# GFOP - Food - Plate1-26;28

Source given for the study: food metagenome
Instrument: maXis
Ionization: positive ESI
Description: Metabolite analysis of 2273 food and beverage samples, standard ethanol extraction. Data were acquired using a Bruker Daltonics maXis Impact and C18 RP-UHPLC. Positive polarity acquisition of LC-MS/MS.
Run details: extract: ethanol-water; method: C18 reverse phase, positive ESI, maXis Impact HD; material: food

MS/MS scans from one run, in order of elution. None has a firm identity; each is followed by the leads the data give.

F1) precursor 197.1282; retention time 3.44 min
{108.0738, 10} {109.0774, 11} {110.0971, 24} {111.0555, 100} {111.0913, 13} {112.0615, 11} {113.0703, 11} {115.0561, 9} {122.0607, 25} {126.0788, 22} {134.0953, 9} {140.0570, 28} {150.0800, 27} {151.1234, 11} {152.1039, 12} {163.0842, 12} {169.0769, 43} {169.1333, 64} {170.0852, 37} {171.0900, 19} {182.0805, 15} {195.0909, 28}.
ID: Likely formula C10H16N2O2 ([M+H]+, ion C10H17N2O2+). Confidence 0.79.
Peak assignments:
169.1333 C9H17N2O+
151.1234 C9H15N2+
122.0607 C7H8NO+
113.0703 C5H9N2O+
111.0913 C6H11N2+
111.0555 C5H7N2O+
110.0971 C7H12N+

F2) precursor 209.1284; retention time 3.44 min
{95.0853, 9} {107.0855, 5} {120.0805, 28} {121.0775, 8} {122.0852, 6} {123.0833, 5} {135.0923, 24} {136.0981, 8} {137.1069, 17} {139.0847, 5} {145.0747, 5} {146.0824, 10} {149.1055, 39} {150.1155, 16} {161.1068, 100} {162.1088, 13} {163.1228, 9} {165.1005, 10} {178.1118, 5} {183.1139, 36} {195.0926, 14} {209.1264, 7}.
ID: Best ion formula, uncertain: C11H17N2O2+. The call may need more than this one scan. Confidence 0.83.
Peak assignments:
209.1264 C11H17N2O2+ precursor
183.1139 C9H15N2O2+
163.1228 C10H15N2+
161.1068 C10H13N2+
150.1155 C9H14N2+•
137.1069 C8H13N2+
135.0923 C8H11N2+
120.0805 C8H10N+
107.0855 C8H11+
95.0853 C7H11+

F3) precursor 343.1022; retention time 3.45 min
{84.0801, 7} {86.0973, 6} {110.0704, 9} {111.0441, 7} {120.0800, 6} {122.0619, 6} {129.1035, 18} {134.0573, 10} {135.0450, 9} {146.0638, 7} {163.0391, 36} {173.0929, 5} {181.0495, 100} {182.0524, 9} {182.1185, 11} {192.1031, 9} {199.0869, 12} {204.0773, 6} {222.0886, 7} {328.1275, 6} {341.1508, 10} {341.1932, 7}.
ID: Losses from the precursor: C6H10O5 to 181.0495, C6H12O6 to 163.0391. Low-mass fragments fit 111.0441 C6H7O2+. No formula scored well. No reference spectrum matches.

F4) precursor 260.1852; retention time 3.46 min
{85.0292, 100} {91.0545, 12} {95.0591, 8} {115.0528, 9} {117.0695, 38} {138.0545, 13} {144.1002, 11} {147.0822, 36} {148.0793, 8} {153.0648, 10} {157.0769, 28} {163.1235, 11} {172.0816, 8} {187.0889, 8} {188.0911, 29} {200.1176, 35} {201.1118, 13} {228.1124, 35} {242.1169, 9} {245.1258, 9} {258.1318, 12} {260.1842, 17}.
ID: Best ion formula, uncertain: C13H26NO4+. Confidence 0.66.
Peak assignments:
260.1842 C13H26NO4+ precursor
201.1118 C10H17O4+
188.0911 C8H14NO4+
138.0545 C7H8NO2+
117.0695 C9H9+
91.0545 C7H7+
85.0292 C4H5O2+

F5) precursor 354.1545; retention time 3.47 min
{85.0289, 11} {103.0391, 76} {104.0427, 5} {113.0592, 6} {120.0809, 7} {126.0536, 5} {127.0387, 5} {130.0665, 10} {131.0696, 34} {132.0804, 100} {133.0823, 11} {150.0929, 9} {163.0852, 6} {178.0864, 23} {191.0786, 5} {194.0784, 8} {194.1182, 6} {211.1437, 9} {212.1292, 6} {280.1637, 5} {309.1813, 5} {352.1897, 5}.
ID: Low-mass fragments fit 132.0804 C9H10N+, 127.0387 C6H7O3+, 120.0809 C8H10N+, 103.0391 C4H7O3+, 85.0289 C4H5O2+. No formula scored well. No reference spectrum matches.

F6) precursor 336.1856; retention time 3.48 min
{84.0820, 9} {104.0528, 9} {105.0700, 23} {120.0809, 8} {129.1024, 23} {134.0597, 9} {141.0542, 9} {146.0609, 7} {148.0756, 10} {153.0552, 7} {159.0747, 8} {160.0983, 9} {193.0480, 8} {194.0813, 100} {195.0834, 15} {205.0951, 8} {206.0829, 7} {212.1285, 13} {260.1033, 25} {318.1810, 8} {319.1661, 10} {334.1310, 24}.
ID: Low-mass fragments fit 129.1024 C6H13N2O+, 120.0809 C8H10N+, 105.0700 C8H9+. No formula scored well. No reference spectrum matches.

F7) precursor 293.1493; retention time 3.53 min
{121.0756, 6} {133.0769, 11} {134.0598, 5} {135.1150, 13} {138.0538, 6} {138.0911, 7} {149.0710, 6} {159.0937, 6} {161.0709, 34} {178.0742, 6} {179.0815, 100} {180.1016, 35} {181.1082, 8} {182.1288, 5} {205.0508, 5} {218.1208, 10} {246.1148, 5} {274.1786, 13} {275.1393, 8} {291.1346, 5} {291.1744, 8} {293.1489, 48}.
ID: Likely formula C15H20N2O4 ([M+H]+, ion C15H21N2O4+). Confidence 0.80.
Peak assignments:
293.1489 C15H21N2O4+ precursor
275.1393 C15H19N2O3+
180.1016 C10H14NO2+
179.0815 C9H11N2O2+
161.0709 C9H9N2O+
149.0710 C8H9N2O+
138.0911 C8H12NO+
134.0598 C8H8NO+
133.0769 C8H9N2+
121.0756 C7H9N2+

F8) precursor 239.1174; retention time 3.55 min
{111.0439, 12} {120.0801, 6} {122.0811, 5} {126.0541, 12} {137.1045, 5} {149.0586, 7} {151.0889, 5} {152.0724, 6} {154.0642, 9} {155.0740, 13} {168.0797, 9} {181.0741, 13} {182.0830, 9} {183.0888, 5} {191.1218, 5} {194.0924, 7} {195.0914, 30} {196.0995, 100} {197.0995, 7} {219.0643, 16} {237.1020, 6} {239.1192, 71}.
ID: Ranked ion formulas (unconfirmed): C15H15N2O+ 0.24. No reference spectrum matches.

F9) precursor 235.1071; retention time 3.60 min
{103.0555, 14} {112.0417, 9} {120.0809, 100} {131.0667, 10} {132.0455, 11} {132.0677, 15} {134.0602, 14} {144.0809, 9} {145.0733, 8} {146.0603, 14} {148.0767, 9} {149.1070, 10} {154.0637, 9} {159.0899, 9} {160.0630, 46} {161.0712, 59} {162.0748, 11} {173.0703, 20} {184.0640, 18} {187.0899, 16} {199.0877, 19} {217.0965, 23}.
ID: Best ion formula, uncertain: C12H15N2O3+. Confidence 0.66.
Structure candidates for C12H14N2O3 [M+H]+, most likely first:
Diproqualone, Cc1nc2ccccc2c(=O)n1CC(O)CO, p=0.16
something else, p=0.84
Peak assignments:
217.0965 C12H13N2O2+
184.0640 C11H8N2O+•
173.0703 C10H9N2O+
161.0712 C9H9N2O+
160.0630 C9H8N2O+•
149.1070 C9H13N2+
148.0767 C9H10NO+
146.0603 C9H8NO+
144.0809 C10H10N+
134.0602 C8H8NO+
132.0677 C8H8N2+•
120.0809 C8H10N+

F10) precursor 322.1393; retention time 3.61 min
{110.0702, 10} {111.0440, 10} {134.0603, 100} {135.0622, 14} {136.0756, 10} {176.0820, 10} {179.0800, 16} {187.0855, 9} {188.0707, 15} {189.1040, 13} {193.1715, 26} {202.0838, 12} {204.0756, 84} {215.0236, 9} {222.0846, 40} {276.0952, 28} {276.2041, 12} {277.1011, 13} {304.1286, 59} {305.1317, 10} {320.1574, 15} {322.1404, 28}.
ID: Best ion formula, uncertain: C15H20N3O5+.

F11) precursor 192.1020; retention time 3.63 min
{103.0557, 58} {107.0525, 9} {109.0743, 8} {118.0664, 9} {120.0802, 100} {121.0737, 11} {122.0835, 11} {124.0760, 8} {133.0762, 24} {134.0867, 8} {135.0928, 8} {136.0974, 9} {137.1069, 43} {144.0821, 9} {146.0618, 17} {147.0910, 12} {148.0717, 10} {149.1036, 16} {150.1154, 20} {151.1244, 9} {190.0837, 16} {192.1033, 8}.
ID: Ion formula C11H14NO2+; adduct and structure open.

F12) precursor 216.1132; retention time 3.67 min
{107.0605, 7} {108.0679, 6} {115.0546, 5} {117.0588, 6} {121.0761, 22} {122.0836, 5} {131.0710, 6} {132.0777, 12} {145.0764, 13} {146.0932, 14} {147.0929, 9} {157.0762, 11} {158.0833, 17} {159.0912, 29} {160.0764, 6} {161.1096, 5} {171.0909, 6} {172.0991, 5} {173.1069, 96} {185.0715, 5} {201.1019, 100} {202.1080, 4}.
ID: Ion formula C12H14N3O+; adduct and structure open. Confidence 0.95.
Peak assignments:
185.0715 C11H9N2O+
173.1069 C11H13N2+
171.0909 C11H11N2+
160.0764 C10H10NO+
159.0912 C10H11N2+
158.0833 C10H10N2+•
157.0762 C10H9N2+
145.0764 C9H9N2+
121.0761 C7H9N2+
115.0546 C9H7+
107.0605 C6H7N2+

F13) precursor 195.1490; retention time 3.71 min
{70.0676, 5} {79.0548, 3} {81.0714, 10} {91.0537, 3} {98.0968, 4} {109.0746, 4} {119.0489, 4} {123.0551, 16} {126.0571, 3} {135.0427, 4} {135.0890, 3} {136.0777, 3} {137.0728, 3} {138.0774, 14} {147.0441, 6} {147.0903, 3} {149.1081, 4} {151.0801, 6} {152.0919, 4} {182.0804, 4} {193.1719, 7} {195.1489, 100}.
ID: Best ion formula, uncertain: C11H19N2O+.

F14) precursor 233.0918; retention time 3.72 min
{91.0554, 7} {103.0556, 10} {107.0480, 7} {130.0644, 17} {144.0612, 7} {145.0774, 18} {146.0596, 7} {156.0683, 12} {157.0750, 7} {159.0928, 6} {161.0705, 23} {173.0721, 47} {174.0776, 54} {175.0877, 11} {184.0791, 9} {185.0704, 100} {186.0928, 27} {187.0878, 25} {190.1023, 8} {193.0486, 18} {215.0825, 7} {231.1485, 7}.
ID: Best ion formula, uncertain: C12H13N2O3+. The call may need more than this one scan.

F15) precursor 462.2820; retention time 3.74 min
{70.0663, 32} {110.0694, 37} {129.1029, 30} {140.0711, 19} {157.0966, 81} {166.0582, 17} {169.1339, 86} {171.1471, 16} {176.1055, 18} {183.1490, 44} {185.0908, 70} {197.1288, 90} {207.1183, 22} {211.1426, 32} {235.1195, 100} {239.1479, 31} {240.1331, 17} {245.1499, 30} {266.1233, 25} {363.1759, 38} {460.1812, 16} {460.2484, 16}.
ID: Low-mass fragments fit 169.1339 C9H17N2O+, 140.0711 C7H10NO2+, 129.1029 C6H13N2O+. No formula scored well. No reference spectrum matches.
